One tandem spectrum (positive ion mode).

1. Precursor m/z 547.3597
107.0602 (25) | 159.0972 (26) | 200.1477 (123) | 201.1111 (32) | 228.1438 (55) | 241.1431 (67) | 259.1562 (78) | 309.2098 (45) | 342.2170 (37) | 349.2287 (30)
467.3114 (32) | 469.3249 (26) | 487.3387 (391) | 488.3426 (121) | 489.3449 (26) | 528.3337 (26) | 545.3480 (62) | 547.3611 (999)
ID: Neutral losses: C2H4O2 to 487.3387. Low-mass fragments fit 107.0602 C6H7N2+. No formula scored well. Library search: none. Retention time: 4.4 min.

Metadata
Organism listed for the study: Several mushrooms species
Instrument: impact HD
Study design: Wild mushroom fruiting bodies collected at a regional mushroom festival were profiled by untargeted LC-MS/MS to catalogue their metabolites. Samples are many different species with no treatment groups; blanks and QC runs are included.
Sample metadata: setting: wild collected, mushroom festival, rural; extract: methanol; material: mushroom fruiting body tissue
Study: Mount Pisgah Mushrooms 2019 Samples
Repository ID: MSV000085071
